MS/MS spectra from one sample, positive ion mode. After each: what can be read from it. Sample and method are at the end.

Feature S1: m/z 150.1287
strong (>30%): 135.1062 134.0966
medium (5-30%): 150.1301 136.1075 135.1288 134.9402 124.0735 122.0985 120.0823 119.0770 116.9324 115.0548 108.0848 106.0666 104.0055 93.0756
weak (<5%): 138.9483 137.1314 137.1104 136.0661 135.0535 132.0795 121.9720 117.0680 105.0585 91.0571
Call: Not annotated. Retention time: 292 s.

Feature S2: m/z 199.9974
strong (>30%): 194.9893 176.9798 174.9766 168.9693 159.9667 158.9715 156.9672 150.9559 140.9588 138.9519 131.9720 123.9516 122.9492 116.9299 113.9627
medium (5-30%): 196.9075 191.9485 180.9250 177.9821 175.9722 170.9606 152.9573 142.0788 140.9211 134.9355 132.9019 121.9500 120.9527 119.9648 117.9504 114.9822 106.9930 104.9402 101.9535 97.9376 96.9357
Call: Likely inorganic or metal-containing ion. Retention time: 262 s.

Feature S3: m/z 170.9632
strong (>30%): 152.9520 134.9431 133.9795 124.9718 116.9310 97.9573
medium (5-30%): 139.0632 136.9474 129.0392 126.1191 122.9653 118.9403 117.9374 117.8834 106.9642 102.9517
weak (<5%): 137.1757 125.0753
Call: Likely inorganic or metal-containing ion. Retention time: 289 s.

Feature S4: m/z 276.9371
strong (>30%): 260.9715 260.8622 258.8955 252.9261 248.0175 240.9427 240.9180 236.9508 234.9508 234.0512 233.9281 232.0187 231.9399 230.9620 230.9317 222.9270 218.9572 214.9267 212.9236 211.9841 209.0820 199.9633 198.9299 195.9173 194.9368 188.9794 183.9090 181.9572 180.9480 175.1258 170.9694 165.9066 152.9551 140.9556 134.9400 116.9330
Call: Likely inorganic or metal-containing ion. Retention time: 288 s.

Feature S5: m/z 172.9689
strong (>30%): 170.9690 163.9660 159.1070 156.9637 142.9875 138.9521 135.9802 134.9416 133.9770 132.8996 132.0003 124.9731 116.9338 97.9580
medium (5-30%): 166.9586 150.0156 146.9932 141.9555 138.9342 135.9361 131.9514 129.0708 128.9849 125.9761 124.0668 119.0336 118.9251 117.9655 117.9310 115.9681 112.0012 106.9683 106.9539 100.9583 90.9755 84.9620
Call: Likely inorganic or metal-containing ion. Retention time: 267 s.

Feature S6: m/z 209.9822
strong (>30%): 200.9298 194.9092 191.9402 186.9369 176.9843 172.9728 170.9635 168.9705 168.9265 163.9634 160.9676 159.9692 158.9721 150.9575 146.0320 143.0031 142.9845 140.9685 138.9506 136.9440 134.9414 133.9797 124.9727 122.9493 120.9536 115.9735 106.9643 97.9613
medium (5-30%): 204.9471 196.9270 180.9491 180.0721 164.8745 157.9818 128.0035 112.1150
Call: Likely inorganic or metal-containing ion. Retention time: 273 s.

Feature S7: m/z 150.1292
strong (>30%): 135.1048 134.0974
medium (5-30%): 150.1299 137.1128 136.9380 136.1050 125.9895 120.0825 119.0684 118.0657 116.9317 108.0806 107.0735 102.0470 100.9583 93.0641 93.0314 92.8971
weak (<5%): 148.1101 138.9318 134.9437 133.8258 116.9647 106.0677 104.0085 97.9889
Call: Formula candidates: C10H16N+ 0.24. Retention time: 235 s.

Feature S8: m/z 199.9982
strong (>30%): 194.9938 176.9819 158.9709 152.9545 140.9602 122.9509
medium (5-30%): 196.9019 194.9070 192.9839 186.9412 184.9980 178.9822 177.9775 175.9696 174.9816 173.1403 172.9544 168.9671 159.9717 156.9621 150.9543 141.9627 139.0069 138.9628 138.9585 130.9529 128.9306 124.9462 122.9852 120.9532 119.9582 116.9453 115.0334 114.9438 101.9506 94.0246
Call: Likely inorganic or metal-containing ion. Retention time: 296 s.

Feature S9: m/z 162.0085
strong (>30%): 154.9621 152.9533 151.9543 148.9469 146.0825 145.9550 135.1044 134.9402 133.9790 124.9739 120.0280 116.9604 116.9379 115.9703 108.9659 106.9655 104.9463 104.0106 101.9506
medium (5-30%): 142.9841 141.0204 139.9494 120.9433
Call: Likely inorganic or metal-containing ion. Retention time: 297 s.

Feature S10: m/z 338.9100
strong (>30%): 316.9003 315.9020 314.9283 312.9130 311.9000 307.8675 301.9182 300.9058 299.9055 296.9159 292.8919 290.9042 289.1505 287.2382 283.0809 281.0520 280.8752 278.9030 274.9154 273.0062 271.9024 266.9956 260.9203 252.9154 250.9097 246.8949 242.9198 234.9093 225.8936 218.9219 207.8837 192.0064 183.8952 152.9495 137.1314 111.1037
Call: Likely inorganic or metal-containing ion. Retention time: 218 s.

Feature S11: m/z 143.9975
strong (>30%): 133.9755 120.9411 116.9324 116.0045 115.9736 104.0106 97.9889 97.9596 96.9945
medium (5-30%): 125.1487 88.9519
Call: Likely inorganic or metal-containing ion. A better scan would help confirm this. Retention time: 229 s.

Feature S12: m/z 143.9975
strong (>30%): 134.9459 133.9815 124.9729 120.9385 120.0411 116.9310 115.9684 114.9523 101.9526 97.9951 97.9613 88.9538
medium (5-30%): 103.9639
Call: Likely inorganic or metal-containing ion. A better scan would help confirm this. Retention time: 263 s.

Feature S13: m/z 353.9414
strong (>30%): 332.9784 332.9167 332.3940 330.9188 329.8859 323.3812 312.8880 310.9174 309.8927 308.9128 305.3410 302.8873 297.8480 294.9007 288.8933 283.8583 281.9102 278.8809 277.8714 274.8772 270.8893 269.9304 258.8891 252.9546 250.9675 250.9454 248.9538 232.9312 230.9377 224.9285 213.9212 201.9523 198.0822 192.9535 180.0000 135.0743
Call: Likely inorganic or metal-containing ion. Retention time: 289 s.

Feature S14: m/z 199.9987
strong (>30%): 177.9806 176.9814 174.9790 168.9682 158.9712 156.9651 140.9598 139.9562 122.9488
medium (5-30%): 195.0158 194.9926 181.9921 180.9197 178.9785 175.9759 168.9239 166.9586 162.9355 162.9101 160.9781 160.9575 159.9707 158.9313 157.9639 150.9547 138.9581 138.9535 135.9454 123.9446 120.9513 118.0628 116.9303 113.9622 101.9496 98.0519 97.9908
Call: Likely inorganic or metal-containing ion. Retention time: 227 s.

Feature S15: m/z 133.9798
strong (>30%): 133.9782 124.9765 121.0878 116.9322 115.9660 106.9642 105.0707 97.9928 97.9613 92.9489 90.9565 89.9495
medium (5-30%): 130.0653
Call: Likely inorganic or metal-containing ion. Retention time: 294 s.

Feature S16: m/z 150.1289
strong (>30%): 135.1051 [C9H13N+•] 134.0973 [C9H12N+]
medium (5-30%): 150.1297 [C10H16N+ (precursor)] 138.0863 136.1095 134.9431 132.0841 128.9623 122.0929 122.0138 120.9433 120.0806 [C8H10N+] 119.0770 118.9424 118.0672 117.0573 106.0727 105.0603 104.9076 103.0527 91.0571
weak (<5%): 133.0878 116.9324 107.0033 105.0891
Call: Best ion formula, uncertain: C10H16N+. The call may need more than this one scan. Retention time: 261 s.

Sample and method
Source: Homo sapiens
Mass spectrometer: maXis
Preparation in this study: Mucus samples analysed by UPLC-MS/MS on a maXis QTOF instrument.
Study design: Mucus samples from cystic fibrosis patients (paired lung and sinus), non-CF sinusitis patients and healthy controls were profiled by LC-MS/MS. The design allows comparing sample site (lung vs sinus) within patients.
Material: sinus mucus
Data set: CF sinusitis samples
